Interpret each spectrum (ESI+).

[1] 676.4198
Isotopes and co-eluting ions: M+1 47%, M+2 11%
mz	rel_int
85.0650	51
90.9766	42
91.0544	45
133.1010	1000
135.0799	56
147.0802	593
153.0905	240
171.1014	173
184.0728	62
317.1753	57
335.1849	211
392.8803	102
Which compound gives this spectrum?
Low-mass fragments fit 171.1014 C9H15O3+, 133.1010 C10H13+, 85.0650 C5H9O+. No confident formula. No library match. Elutes at 4.4 min. Energy setting: 25.

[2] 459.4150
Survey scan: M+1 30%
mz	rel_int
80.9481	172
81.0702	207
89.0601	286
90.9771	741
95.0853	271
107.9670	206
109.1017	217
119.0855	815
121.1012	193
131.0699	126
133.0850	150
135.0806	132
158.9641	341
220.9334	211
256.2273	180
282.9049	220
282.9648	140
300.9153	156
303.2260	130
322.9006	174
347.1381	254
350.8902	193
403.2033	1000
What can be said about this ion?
Low-mass fragments fit 135.0806 C9H11O+, 131.0699 C6H11O3+, 121.1012 C9H13+, 119.0855 C9H11+, 109.1017 C8H13+, 95.0853 C7H11+, 89.0601 C4H9O2+, 81.0702 C6H9+. No confident formula. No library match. Elutes at 4.4 min. Energy setting: 25.

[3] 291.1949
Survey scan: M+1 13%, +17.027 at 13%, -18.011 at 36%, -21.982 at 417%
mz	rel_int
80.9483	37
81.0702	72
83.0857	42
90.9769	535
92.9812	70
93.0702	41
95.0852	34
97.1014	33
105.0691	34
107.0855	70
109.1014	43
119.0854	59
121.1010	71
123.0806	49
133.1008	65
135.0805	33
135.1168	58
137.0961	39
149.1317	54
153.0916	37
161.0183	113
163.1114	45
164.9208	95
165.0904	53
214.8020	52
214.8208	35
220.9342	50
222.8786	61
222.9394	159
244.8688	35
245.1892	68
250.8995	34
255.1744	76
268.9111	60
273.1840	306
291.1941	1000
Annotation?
Ion formula probably C18H27O3+. Elutes at 4.4 min. Energy setting: 25.

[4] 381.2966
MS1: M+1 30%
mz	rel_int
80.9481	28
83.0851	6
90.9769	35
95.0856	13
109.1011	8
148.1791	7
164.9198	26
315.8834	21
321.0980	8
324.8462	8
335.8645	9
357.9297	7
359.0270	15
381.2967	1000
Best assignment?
Ion formula probably C21H42NaO4+. Elutes at 4.4 min. Energy setting: 25.

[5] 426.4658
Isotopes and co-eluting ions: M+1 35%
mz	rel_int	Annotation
90.9767	21
161.0291	53
212.2372	21	C14H30N+
220.9347	18
230.2473	393	C14H32NO+
426.4655	1000	C28H60NO+ precursor
Identity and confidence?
Ion formula probably C28H60NO+. Elutes at 4.5 min. Energy setting: 25.
Structure candidates for C28H59NO [M+H]+, most likely first: 0.44 N-tetradecyltetradecan-1-amine oxide, CCCCCCCCCCCCCC[NH+]([O-])CCCCCCCCCCCCCC | 0.56 something else

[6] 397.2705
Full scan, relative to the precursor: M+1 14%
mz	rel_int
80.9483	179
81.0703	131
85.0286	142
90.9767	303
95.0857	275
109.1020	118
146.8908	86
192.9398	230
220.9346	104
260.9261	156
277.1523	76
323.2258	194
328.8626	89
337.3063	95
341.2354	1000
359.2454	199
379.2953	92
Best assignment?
Low-mass fragments fit 95.0857 C7H11+, 85.0286 C4H5O2+, 81.0703 C6H9+. No confident formula. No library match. Elutes at 4.5 min. Energy setting: 25.

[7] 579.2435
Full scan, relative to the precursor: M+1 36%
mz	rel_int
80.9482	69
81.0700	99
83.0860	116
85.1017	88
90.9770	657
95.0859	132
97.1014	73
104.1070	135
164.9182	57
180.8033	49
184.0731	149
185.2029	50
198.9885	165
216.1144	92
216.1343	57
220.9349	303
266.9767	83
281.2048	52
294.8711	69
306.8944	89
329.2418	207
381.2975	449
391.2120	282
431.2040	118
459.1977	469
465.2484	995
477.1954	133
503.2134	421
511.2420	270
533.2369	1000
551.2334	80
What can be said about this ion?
Low-mass fragments fit 104.1070 C5H14NO+, 97.1014 C7H13+, 95.0859 C7H11+, 85.1017 C6H13+, 83.0860 C6H11+, 81.0700 C6H9+. No confident formula. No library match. Elutes at 4.5 min. Energy setting: 25.

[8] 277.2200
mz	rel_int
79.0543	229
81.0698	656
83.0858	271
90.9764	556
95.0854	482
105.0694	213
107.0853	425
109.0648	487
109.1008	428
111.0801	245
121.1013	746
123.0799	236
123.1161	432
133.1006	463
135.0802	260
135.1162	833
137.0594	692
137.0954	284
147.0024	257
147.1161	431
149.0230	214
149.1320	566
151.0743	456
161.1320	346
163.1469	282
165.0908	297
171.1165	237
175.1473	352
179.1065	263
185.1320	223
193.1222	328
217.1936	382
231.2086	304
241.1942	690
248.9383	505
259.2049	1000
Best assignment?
No confident formula. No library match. Elutes at 4.5 min. Energy setting: 25.

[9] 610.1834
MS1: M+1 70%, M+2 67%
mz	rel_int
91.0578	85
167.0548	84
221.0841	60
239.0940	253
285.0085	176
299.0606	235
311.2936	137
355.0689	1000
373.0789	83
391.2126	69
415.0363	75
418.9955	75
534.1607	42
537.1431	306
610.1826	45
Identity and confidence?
Reads as siloxane background ion. A better scan would help confirm this. Elutes at 4.5 min. Energy setting: 25.

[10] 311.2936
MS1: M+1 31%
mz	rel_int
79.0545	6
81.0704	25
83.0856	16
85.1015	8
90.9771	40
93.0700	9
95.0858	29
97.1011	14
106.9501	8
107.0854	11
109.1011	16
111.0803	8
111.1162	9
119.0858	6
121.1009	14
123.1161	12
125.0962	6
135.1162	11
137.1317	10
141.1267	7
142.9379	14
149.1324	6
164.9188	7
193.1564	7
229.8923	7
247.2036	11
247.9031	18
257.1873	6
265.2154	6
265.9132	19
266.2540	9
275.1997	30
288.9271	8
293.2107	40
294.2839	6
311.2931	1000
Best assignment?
The ion is C20H39O2+. Elutes at 4.5 min. Energy setting: 25.

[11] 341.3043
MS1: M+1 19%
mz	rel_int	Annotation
80.9481	49
81.0702	54	C6H9+
83.0859	61	C6H11+
85.0648	8	C5H9O+
85.1015	76	C6H13+
90.9769	74
95.0858	110	C7H11+
97.1014	64	C7H13+
103.0757	9	C5H11O2+
109.1013	71	C8H13+
111.1168	36	C8H15+
113.0958	6	C7H13O+
123.0813	10	C8H11O+
123.1167	43	C9H15+
137.1330	16	C10H17+
151.1104	8
151.1478	16	C11H19+
152.9463	16
163.1478	7	C12H19+
164.9219	12
170.9568	17
204.9561	27
232.9078	8
261.2214	7	C18H29O+ (C3H12O2 lost)
263.2362	13	C18H31O+ (C3H10O2 lost)
266.8932	14
267.2686	21	C18H35O+ (C3H6O2 lost)
272.9441	12
281.2477	12	C18H33O2+ (C3H8O lost)
285.2774	53
299.0614	56
299.2569	46
341.3046	1000	C21H41O3+ precursor
Annotation?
Likely the lipid MG 18:0 (C21H42O4, [M+H-H2O]+). Elutes at 4.5 min. Energy setting: 25.

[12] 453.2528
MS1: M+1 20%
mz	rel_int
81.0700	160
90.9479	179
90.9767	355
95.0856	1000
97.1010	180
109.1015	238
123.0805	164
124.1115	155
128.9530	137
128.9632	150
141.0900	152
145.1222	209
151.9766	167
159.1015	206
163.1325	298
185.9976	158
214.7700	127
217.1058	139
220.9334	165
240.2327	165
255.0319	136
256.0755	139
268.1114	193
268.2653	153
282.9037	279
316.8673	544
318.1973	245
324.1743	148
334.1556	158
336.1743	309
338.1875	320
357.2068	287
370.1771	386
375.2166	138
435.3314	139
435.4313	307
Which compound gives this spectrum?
Low-mass fragments fit 163.1325 C8H19O3+, 159.1015 C8H15O3+, 145.1222 C8H17O2+, 123.0805 C8H11O+, 109.1015 C8H13+, 97.1010 C7H13+, 95.0856 C7H11+, 81.0700 C6H9+. No confident formula. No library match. Elutes at 4.5 min. Energy setting: 25.

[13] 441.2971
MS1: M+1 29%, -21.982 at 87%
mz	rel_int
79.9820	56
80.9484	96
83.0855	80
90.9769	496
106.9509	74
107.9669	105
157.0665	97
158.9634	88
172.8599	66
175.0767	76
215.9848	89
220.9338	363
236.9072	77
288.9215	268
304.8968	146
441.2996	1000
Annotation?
The ion is C26H42NaO4+. Another ion of the same compound would help confirm this. Much of the strong signal is not assigned to this ion. Elutes at 4.5 min. Energy setting: 25.

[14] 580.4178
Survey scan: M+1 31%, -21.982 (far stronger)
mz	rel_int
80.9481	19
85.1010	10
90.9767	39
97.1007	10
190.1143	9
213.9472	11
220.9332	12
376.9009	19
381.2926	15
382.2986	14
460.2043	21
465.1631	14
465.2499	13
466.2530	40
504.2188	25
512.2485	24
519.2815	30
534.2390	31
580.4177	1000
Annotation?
Low-mass fragments fit 97.1007 C7H13+, 85.1010 C6H13+. No confident formula. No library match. Elutes at 4.5 min. Energy setting: 25.

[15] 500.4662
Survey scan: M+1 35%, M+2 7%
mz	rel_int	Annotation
90.9766	13
200.2005	12	C12H26NO+
244.2266	257	C14H30NO2+
283.2625	226	C18H35O2+
381.1829	20
381.2959	11
438.4270	25
455.2197	34
500.4662	1000	C30H62NO4+ precursor
Best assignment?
Ion C30H62NO4+, likely [M+H]+ of C30H61NO4; structure open. Elutes at 4.6 min. Energy setting: 25.
Structure candidates for C30H61NO4 [M+H]+, most likely first: 0.20 CCCCCCCCCCCCCCCC(=O)OCCN(CCCCCCCC)CCOCCO (in silico) | 0.80 something else

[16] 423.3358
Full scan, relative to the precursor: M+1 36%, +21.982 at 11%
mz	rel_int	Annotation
90.9769	11
185.1068	29	C12H13N2+
382.2984	7	C25H38N2O+•
423.3355	1000	C28H43N2O+ precursor
Identity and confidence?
Ion C28H43N2O+, likely [M+H]+ of C28H42N2O; structure open. Elutes at 4.6 min. Energy setting: 25.
Structure candidates for C28H42N2O [M+H]+, most likely first: 0.20 CCCCCCCCCCCCCCCC(=O)Nc1ccc(Nc2ccccc2)cc1 (in silico) | 0.80 something else

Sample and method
Organism: Homo sapiens
Acquired on: ABI Sciex 6600 TripleTOF
Study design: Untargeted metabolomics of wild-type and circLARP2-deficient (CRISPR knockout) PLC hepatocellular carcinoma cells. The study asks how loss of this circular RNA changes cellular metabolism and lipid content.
Genotype: wild type
Material: Cultured cells
Strain: PLC/PRF/5 (PLC) hepatocellular carcinoma cell line
This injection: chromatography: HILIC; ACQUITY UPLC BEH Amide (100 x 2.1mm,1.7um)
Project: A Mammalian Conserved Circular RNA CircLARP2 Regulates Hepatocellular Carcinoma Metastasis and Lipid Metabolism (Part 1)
